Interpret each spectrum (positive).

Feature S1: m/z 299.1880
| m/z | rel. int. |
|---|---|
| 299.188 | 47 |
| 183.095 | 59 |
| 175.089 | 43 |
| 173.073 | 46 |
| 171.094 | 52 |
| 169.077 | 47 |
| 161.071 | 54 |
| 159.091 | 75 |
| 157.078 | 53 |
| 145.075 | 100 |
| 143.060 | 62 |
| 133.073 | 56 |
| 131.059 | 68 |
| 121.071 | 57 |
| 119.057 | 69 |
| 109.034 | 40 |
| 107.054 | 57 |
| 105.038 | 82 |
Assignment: No annotation. Observed at 208 s.

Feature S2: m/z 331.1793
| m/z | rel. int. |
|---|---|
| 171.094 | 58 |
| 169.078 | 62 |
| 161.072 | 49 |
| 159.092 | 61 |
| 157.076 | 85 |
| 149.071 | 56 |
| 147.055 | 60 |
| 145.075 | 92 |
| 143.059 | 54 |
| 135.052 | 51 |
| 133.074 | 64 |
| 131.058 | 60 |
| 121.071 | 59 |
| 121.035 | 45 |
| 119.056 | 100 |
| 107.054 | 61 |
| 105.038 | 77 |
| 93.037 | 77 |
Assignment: No annotation. Observed at 210 s.

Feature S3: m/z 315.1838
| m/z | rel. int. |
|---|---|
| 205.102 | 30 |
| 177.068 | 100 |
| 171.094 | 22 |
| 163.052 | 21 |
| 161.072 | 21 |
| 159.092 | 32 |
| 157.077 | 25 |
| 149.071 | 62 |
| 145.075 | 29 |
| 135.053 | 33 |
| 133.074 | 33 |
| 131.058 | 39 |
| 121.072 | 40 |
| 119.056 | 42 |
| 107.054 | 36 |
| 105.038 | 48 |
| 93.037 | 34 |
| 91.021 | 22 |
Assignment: No annotation. Observed at 211 s.

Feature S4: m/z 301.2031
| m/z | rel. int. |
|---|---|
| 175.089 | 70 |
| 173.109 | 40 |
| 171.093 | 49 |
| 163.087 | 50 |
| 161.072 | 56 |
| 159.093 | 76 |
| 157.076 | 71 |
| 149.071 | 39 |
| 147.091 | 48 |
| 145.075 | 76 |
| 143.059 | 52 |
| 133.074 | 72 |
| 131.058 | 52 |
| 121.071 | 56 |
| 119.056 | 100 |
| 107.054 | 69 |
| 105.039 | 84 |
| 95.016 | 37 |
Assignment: Unassigned. Observed at 213 s.

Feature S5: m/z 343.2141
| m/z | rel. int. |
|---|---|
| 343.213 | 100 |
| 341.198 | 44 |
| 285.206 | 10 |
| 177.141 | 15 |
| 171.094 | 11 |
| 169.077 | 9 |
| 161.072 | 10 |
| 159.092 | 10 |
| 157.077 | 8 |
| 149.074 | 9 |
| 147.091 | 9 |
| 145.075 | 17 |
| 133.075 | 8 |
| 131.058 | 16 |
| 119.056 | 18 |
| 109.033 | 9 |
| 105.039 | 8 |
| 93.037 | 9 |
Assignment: No annotation. Observed at 216 s.

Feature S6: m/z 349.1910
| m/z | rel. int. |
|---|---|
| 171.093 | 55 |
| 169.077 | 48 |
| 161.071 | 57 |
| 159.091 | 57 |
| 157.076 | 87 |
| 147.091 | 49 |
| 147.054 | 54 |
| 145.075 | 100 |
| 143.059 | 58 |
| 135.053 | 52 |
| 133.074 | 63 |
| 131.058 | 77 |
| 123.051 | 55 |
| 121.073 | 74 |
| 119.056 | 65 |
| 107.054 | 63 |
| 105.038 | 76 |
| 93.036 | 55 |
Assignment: Small ions: 145.075 C9H9N2+. Observed at 218 s.

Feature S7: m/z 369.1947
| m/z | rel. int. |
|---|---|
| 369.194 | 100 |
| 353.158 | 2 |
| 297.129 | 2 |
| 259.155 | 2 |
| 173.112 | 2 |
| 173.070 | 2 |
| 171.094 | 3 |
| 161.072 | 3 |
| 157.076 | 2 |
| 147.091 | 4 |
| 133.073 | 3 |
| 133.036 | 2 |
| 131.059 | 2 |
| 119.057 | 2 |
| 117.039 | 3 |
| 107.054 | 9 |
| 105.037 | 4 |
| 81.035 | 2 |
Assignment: No annotation. Observed at 219 s.

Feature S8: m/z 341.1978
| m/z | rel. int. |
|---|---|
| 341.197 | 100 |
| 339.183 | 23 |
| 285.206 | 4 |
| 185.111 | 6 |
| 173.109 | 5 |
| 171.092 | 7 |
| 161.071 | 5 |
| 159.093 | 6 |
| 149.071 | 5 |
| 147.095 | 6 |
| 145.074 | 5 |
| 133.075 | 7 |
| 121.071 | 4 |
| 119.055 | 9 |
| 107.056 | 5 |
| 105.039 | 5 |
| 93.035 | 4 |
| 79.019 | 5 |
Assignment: Unknown. Observed at 228 s.

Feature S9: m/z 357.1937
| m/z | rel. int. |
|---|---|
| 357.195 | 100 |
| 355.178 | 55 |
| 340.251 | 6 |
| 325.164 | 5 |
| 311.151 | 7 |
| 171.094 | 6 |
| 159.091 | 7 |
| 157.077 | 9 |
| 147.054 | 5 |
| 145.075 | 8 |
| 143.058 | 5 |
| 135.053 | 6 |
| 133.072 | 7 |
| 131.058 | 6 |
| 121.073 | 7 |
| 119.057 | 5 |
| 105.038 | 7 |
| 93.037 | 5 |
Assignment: Losses from the precursor: C2H6O to 311.151. Ranked ion formulas (unconfirmed): C17H30N2O4P+ (60% of fragment height). If right, neutral C17H29N2O4P, [M+H]+. Assuming C17H30N2O4P+: main product ions: 311.151 C15H24N2O3P+, 147.054 C8H7N2O+, 143.058 C2H12N2O3P+. Observed at 231 s.

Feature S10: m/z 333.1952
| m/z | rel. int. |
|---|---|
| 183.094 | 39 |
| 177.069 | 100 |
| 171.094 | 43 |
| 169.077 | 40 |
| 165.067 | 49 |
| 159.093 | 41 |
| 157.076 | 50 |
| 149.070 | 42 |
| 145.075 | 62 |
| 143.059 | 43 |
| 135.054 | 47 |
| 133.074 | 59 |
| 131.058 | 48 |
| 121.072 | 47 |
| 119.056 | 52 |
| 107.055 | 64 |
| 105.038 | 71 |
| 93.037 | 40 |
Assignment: No annotation. Observed at 232 s.

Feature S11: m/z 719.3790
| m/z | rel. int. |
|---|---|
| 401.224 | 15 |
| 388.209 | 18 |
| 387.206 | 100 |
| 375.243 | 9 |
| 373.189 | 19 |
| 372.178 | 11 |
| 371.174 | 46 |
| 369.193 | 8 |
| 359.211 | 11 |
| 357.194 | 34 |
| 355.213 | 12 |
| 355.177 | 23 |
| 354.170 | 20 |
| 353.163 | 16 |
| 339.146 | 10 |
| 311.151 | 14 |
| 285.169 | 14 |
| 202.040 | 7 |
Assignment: Ranked ion formulas (unconfirmed): C34H59N2O12S+ (100% of fragment height). Observed at 234 s.

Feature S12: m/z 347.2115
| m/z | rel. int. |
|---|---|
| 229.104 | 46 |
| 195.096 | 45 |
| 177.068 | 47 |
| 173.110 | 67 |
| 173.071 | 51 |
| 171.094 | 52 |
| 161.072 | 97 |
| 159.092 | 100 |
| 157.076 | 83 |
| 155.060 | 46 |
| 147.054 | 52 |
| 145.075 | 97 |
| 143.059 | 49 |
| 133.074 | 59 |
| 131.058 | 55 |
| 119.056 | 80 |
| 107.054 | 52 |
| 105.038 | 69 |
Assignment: No annotation. Observed at 235 s.

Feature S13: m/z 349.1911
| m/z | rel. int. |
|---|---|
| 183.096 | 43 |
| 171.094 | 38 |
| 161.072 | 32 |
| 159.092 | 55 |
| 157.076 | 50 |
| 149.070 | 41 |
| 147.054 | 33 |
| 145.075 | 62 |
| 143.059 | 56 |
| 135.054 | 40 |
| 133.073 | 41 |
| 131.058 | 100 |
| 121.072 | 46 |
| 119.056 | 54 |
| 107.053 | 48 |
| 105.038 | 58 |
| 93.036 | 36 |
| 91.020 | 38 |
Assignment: Unassigned. Observed at 238 s.

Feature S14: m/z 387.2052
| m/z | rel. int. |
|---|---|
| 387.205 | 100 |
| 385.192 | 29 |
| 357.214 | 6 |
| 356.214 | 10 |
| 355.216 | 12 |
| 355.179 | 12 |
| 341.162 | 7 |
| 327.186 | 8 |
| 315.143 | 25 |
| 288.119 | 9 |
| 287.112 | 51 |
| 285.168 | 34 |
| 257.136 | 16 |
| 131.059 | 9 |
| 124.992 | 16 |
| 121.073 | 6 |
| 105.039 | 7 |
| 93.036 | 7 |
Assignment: Losses from the precursor: CH4O to 355.179, C2H6O to 341.162. Observed at 239 s.

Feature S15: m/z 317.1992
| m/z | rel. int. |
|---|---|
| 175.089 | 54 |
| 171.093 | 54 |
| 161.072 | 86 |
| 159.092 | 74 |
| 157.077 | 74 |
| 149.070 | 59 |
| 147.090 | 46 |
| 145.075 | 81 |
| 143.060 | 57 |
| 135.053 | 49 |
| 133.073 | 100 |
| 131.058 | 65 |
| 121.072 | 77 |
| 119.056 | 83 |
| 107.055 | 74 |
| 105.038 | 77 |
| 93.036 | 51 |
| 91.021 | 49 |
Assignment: No annotation. Observed at 240 s.

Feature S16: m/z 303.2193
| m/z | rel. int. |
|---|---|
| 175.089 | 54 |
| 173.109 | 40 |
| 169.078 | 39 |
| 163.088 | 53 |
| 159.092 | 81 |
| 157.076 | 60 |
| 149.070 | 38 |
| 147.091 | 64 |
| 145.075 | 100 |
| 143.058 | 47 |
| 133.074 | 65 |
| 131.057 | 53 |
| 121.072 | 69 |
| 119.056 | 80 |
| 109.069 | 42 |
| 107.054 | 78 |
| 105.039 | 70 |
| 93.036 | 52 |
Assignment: Not annotated. Observed at 242 s.

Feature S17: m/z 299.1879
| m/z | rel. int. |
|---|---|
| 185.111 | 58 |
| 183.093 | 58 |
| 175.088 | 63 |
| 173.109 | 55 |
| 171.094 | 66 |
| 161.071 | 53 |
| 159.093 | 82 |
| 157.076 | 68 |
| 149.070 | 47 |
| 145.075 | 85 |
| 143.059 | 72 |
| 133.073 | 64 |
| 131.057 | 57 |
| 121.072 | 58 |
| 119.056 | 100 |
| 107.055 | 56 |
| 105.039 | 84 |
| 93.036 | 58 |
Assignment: Not annotated. Observed at 242 s.

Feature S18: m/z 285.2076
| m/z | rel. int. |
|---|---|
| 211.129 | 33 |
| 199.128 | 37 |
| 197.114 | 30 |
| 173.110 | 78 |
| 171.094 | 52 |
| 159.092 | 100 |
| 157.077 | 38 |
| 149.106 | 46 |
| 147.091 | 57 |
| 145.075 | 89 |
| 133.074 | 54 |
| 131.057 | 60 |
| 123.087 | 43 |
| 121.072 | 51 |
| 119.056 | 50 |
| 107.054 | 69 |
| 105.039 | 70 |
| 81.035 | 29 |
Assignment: Not annotated. Observed at 242 s.

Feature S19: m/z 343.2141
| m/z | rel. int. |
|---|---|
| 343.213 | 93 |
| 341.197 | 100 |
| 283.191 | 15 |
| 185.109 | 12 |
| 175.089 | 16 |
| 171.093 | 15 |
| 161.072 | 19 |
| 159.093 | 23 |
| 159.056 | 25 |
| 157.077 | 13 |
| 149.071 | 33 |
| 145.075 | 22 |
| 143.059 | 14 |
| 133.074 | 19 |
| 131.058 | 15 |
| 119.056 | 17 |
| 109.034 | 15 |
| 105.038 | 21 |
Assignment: Losses from the precursor: C2H4O2 to 283.191. Observed at 249 s.

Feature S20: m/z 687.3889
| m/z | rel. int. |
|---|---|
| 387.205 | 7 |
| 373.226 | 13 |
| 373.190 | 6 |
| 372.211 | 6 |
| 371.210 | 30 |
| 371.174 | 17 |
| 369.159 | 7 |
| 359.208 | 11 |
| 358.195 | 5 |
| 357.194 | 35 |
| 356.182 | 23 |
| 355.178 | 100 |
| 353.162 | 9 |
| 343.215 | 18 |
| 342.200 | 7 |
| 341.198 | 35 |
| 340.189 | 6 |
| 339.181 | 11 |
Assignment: Ranked ion formulas (unconfirmed): C34H59N2O10S+ (100% of fragment height). Observed at 249 s.

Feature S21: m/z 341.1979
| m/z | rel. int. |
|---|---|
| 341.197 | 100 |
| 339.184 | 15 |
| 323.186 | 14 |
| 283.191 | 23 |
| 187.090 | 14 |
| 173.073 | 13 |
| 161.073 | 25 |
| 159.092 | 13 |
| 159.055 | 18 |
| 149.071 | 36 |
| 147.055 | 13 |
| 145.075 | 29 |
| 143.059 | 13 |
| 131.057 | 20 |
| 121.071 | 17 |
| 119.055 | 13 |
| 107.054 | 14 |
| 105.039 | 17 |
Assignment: Losses from the precursor: H2O to 323.186. Observed at 250 s.

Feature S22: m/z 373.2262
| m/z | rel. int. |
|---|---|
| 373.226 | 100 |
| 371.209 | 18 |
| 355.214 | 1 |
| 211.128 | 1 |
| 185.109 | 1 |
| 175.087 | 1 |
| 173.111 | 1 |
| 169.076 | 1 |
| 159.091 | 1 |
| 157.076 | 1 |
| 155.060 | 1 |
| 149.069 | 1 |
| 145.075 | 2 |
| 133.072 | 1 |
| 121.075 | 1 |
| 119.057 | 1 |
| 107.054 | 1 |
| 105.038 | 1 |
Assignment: Ranked ion formulas (unconfirmed): C18H34N2O4P+ (53% of fragment height). Observed at 251 s.

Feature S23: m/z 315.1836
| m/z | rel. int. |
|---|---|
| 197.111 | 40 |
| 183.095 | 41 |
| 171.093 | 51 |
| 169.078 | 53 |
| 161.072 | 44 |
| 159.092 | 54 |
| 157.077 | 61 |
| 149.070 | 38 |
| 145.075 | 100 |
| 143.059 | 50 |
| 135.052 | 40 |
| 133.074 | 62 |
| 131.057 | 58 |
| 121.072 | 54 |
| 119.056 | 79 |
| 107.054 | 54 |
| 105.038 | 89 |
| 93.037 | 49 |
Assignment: Unassigned. Observed at 256 s.

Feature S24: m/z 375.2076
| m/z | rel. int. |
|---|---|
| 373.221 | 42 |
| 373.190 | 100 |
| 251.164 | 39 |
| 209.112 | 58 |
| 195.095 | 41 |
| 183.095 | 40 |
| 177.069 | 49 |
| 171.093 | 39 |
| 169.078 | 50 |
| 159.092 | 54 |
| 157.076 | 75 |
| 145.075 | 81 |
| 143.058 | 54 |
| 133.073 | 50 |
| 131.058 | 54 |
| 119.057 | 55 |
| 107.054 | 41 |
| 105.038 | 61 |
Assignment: Not annotated. Observed at 257 s.

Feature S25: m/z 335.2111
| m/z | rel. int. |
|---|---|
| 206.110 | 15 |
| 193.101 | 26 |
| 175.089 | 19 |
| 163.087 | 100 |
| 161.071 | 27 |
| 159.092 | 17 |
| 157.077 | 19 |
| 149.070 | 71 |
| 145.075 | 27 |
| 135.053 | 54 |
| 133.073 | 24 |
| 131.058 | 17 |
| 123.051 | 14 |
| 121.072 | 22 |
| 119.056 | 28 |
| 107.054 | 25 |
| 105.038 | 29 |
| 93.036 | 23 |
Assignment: No annotation. Observed at 258 s.

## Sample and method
Organism: Sarcophyton glaucum
Mass spectrometer: maXis
Preparation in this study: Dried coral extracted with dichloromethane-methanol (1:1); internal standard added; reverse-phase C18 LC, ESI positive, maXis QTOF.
Run details: extract: dichloromethane-methanol (1:1); latitude and longitude as deposited: 7.21 N, 134.38 E; method: C18 reverse phase, ESI positive, maXis; genotype: clade D; material: soft coral tissue, dried
Study: Sarcophyton coral samples from Palau
Repository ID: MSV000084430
